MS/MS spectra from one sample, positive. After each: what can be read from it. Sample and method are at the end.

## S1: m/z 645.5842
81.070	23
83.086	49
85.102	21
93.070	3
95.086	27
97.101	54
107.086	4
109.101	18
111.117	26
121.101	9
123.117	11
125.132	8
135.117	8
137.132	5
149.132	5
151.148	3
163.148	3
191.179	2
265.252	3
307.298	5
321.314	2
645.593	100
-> Small ions: 163.148 C12H19+, 151.148 C11H19+, 149.132 C11H17+, 137.132 C10H17+, 135.117 C10H15+, 125.132 C9H17+, 123.117 C9H15+, 121.101 C9H13+, 111.117 C8H15+, 109.101 C8H13+, 107.086 C8H11+, 97.101 C7H13+, 95.086 C7H11+, 93.070 C7H9+, 85.102 C6H13+, 83.086 C6H11+, 81.070 C6H9+. No confident formula. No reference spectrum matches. The spectrum may be mixed. RT 1101 s. CE 25.

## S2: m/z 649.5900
81.070	10	C6H9+
95.086	14	C7H11+
107.086	5	C8H11+
109.101	12	C8H13+
121.101	8	C9H13+
123.117	5	C9H15+
133.101	5	C10H13+
135.117	12	C10H15+
147.117	8	C11H15+
149.132	12	C11H17+
161.132	12	C12H17+
163.148	8	C12H19+
175.148	9	C13H19+
189.163	6	C14H21+
201.163	8	C15H21+
203.179	7	C15H23+
215.179	6	C16H23+
217.195	5	C16H25+
243.210	5
257.226	6	C19H29+
367.335	12	C27H43+
649.591	100	precursor
-> Tentative composition C45H77O2+. (p = 0.89). RT 1096 s. CE 25.

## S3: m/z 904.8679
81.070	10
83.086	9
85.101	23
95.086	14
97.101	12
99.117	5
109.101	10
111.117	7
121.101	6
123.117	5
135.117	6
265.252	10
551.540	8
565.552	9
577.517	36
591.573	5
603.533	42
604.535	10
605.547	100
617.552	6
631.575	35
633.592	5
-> Tentative composition C58H114NO5+. Another ion of the same compound would help confirm this. RT 1102 s. CE 25.

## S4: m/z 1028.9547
81.070	45	C6H9+
83.086	25	C6H11+
95.086	50	C7H11+
97.101	28	C7H13+
102.128	24
109.101	26	C8H13+
121.101	21	C9H13+
214.035	22	C8H8NO6+
617.546	18
618.551	51
619.555	42	C39H73NO4+•
644.569	24
645.571	30	C41H75NO4+•
647.582	20
688.627	18
689.628	19
700.633	21
701.632	28	C45H83NO4+•
714.649	31
715.646	50	C46H85NO4+•
728.663	61
729.667	100
-> Tentative composition C66H126NO6+. (p = 0.80). RT 1102 s. CE 25.

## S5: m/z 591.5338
81.070	20	C6H9+
83.086	24	C6H11+
85.102	100	C6H13+
95.086	25	C7H11+
97.101	26	C7H13+
99.117	18	C7H15+
109.101	17	C8H13+
111.117	11	C8H15+
113.132	12	C8H17+
121.101	7	C9H13+
123.117	12	C9H15+
125.132	4
127.148	6	C9H19+
135.117	8	C10H15+
137.132	5	C10H17+
141.164	5	C10H21+
149.132	5	C11H17+
155.179	3
169.195	4
239.236	4	C16H31O+
265.252	9	C18H33O+
279.268	3
-> Likely formula C38H72O5 ([M+H-H2O]+, ion C38H71O4+). Likely class: Glycerolipids. (p = 0.89) The spectrum may be mixed. RT 1100 s. CE 25.

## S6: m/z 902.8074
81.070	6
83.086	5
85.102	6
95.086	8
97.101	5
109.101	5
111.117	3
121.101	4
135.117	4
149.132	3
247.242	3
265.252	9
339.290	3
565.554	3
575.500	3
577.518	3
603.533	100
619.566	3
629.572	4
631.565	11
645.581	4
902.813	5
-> Small ions: 109.101 C8H13+, 97.101 C7H13+, 95.086 C7H11+, 85.102 C6H13+, 83.086 C6H11+, 81.070 C6H9+. No confident formula. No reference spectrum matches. The spectrum may be mixed. RT 1092 s. CE 25.

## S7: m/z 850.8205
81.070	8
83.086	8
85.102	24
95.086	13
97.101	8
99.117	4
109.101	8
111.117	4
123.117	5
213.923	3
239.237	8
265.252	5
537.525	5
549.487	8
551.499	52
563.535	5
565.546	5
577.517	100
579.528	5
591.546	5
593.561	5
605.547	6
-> Tentative composition C54H108NO5+. Much of the strong signal is not assigned to this ion. RT 1092 s. CE 25.

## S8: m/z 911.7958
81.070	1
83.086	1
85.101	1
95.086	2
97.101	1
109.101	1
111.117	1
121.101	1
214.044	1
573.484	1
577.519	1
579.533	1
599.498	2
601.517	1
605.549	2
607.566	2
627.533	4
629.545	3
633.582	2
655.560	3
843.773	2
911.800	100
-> Small ions: 121.101 C9H13+, 111.117 C8H15+, 109.101 C8H13+, 97.101 C7H13+, 95.086 C7H11+, 85.101 C6H13+, 83.086 C6H11+, 81.070 C6H9+. No confident formula. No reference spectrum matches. RT 1092 s. CE 25.

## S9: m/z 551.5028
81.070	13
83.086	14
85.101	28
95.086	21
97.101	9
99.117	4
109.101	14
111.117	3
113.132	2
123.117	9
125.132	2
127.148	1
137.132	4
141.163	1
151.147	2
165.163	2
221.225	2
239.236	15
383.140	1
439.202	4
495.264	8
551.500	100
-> Tentative formulas, best first: C35H67O4+ (78% of fragment height). Under C35H67O4+: main product ions: 239.236 C16H31O+, 165.163 C12H21+, 137.132 C10H17+, 127.148 C9H19+, 125.132 C9H17+, 123.117 C9H15+, 113.132 C8H17+, 111.117 C8H15+, 109.101 C8H13+, 99.117 C7H15+, 97.101 C7H13+, 95.086 C7H11+, 85.101 C6H13+, 83.086 C6H11+, 81.070 C6H9+. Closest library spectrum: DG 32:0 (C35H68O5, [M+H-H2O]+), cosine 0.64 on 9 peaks; too weak to name it. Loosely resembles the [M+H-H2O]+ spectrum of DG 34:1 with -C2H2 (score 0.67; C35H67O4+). RT 1103 s. CE 25.

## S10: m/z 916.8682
81.070	12	C6H9+
83.086	13	C6H11+
85.101	12	C6H13+
95.086	17	C7H11+
97.101	15	C7H13+
109.101	13	C8H13+
111.117	8	C8H15+
121.101	9	C9H13+
123.117	8	C9H15+
135.117	7	C10H15+
240.268	7	C16H34N+
265.252	10	C18H33O+
268.299	9
293.283	6	C20H37O+
563.540	8	C37H71O3+
577.515	7
603.533	28	C39H71O4+
617.562	8
631.564	100	C41H75O4+
633.581	35	C41H77O4+
643.598	9
659.595	91	C43H79O4+
-> Tentative composition C59H114NO5+. RT 1101 s. CE 25.

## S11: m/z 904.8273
81.070	14	C6H9+
83.086	20	C6H11+
85.101	35	C6H13+
95.086	17	C7H11+
97.101	23	C7H13+
99.117	8	C7H15+
109.101	12	C8H13+
111.117	13	C8H15+
123.117	7	C9H15+
135.116	6	C10H15+
265.252	10	C18H33O+
551.540	11	C36H71O3+
563.537	12
577.518	36	C37H69O4+
591.570	13	C39H75O3+
603.533	41
604.537	10
605.552	100	C39H73O4+
617.579	11
619.584	9
631.586	48	C38H79O6+
645.583	9	C42H77O4+
-> Likely formula C57H106O6 ([M+NH4]+, ion C57H110NO6+). Likely class: Glycerolipids. A better scan would help confirm this. (p = 0.92) The spectrum may be mixed. RT 1099 s. CE 25.

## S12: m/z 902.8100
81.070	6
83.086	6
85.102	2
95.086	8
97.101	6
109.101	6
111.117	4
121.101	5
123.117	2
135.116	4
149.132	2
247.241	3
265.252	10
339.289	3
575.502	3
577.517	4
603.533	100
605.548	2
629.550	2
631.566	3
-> Small ions: 121.101 C9H13+, 109.101 C8H13+, 97.101 C7H13+, 95.086 C7H11+, 83.086 C6H11+, 81.070 C6H9+. No confident formula. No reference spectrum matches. RT 1102 s. CE 25.

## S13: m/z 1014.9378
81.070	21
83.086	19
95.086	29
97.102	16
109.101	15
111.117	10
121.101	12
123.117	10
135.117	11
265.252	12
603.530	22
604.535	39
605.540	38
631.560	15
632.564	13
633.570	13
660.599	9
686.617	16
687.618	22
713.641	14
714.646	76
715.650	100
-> Small ions: 135.117 C10H15+, 123.117 C9H15+, 121.101 C9H13+, 111.117 C8H15+, 109.101 C8H13+, 97.102 C7H13+, 95.086 C7H11+, 83.086 C6H11+, 81.070 C6H9+. No confident formula. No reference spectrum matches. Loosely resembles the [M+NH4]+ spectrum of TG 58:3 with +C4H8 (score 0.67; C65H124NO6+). RT 1097 s. CE 25.

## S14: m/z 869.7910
85.102	1	C6H13+
565.556	1	C37H73O3+
587.536	1	C37H72NaO3+
591.570	1
613.549	1
869.790	100	precursor
-> Tentative composition C55H106NaO5+. RT 1100 s. CE 25.

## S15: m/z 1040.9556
81.070	60	C6H9+
83.086	23	C6H11+
95.086	59	C7H11+
97.102	26	C7H13+
107.086	22	C8H11+
109.101	40	C8H13+
121.101	28	C9H13+
135.117	28	C10H15+
629.545	22
630.554	39
631.559	36
632.565	23
657.579	30
658.587	52
659.584	46	C42H77NO4+•
686.619	61	C45H82O4+•
687.618	71	C44H81NO4+•
713.641	32
714.648	30
715.648	44	C46H85NO4+•
740.664	62
741.667	100
-> Tentative composition C67H126NO6+. (p = 0.86). RT 1097 s. CE 25.

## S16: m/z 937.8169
81.070	1	C6H9+
83.086	1	C6H11+
85.101	1	C6H13+
95.086	1	C7H11+
97.101	1	C7H13+
109.101	1	C8H13+
121.101	1	C9H13+
123.117	1	C9H15+
577.518	1
599.496	1
603.534	1
605.547	1	C37H74NaO4+
625.516	1	C39H70NaO4+
627.531	2	C39H72NaO4+
631.562	1
633.579	2	C39H78NaO4+
653.546	3	C41H74NaO4+
655.562	4	C41H76NaO4+
659.595	1	C41H80NaO4+
681.577	1	C43H78NaO4+
869.791	2	C55H106NaO5+
937.817	100	precursor
-> Likely formula C59H110O6 ([M+Na]+, ion C59H110NaO6+). Likely class: Glycerolipids. (p = 0.89). RT 1091 s. CE 25.

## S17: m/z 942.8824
81.070	29	C6H9+
83.086	45	C6H11+
85.102	100	C6H13+
95.086	34	C7H11+
97.101	49	C7H13+
99.117	24	C7H15+
109.101	30	C8H13+
111.117	25	C8H15+
113.132	11	C8H17+
121.101	13	C9H13+
135.117	13	C10H15+
563.538	40
565.555	13	C37H73O3+
589.554	92	C39H73O3+
591.570	53	C39H75O3+
615.570	16	C41H75O3+
617.584	44
643.601	65	C43H79O3+
655.568	14
657.578	32
669.616	48	C45H81O3+
683.600	30
-> Likely formula C61H112O5 ([M+NH4]+, ion C61H116NO5+). (p = 0.77). RT 1096 s. CE 25.

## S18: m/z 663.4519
81.070	30	C6H9+
82.074	9
83.086	34	C6H11+
84.089	9
85.102	24	C6H13+
95.086	46	C7H11+
96.089	13
97.101	30	C7H13+
98.105	9
109.101	28	C8H13+
110.105	11
111.117	14	C8H15+
123.117	15	C9H15+
137.132	8	C10H17+
239.236	8	C16H31O+
240.240	8
350.349	14
351.353	9
439.203	20	C26H32O4P+
495.265	100	C30H40O4P+
551.327	74	C34H48O4P+
607.390	47	C38H56O4P+
-> Tentative composition C42H64O4P+. The call may need more than this one scan. (p = 0.75). RT 1096 s. CE 25.
Possible structures for C42H63O4P [M+H]+ (probability): Tris(2,4-di-tert-butylphenyl)phosphate, CC(C)(C)c1ccc(OP(=O)(Oc2ccc(C(C)(C)C)cc2C(C)(C)C)Oc2ccc(C(C)(C)C)cc2C(C)(C)C)c(C(C)(C)C)c1 36%; tris(3,5-ditert-butylphenyl) phosphate, CC(C)(C)c1cc(OP(=O)(Oc2cc(C(C)(C)C)cc(C(C)(C)C)c2)Oc2cc(C(C)(C)C)cc(C(C)(C)C)c2)cc(C(C)(C)C)c1 8%; not listed 56%

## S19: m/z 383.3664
81.070	23	C6H9+
95.086	24	C7H11+
97.102	13	C7H13+
109.101	19	C8H13+
111.117	8	C8H15+
121.101	9	C9H13+
123.117	12	C9H15+
135.117	10	C10H15+
149.132	13	C11H17+
161.132	10	C12H17+
163.148	15	C12H19+
175.148	17	C13H19+
177.163	9	C13H21+
189.163	18	C14H21+
203.179	10	C15H23+
229.194	10	C17H25+
247.241	9	C18H31+
271.241	11	C20H31+
287.272	11
301.288	40
313.288	24	C23H37+
383.371	100	precursor
-> Composition C28H47+; not identified further. (p = 0.95). RT 1099 s. CE 25.

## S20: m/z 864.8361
81.070	14	C6H9+
83.086	15	C6H11+
85.101	46	C6H13+
95.086	19	C7H11+
97.101	14	C7H13+
99.117	11	C7H15+
109.101	12	C8H13+
113.133	6	C8H17+
123.117	8	C9H15+
197.080	6	C10H13O4+
239.235	10
240.268	6	C16H34N+
268.300	7	C18H38N+
537.525	12	C35H69O3+
551.502	28	C35H67O4+
563.534	7
565.556	50	C37H73O3+
577.518	40
579.533	88	C37H71O4+
591.570	100	C39H75O3+
605.547	13
607.564	60
-> Likely formula C55H106O5 ([M+NH4]+, ion C55H110NO5+). Likely class: Glycerolipids. (p = 0.85). RT 1102 s. CE 25.

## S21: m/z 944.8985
81.070	30	C6H9+
83.086	36	C6H11+
85.101	25	C6H13+
95.086	29	C7H11+
97.101	39	C7H13+
109.101	22	C8H13+
111.117	20	C8H15+
121.101	21	C9H13+
123.117	14	C9H15+
264.268	14	C18H34N+
265.252	12	C18H33O+
563.531	21
589.528	13
590.557	40
591.557	39
603.531	27
617.550	38	C40H73O4+
631.567	33	C41H75O4+
644.603	22
645.585	100
659.589	28
671.596	16
-> Composition C61H118NO5+; not identified further. Likely class: Glycerolipids. A better scan would help confirm this. (p = 0.90). RT 1093 s. CE 25.

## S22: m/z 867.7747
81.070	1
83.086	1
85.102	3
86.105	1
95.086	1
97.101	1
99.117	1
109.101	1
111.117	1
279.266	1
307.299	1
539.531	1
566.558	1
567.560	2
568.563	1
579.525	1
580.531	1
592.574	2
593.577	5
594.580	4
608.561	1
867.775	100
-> Tentative composition C55H104NaO5+. A better scan would help confirm this. The spectrum may be mixed. RT 1091 s. CE 25.

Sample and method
Source: Homo sapiens
Mass spectrometer: ABI Sciex 6600 TripleTOF
Study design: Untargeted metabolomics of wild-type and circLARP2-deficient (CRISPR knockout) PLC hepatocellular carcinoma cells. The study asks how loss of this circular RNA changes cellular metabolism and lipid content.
Material: Cultured cells
Strain: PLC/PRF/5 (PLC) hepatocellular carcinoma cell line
Genotype: circLARP2 knockout
This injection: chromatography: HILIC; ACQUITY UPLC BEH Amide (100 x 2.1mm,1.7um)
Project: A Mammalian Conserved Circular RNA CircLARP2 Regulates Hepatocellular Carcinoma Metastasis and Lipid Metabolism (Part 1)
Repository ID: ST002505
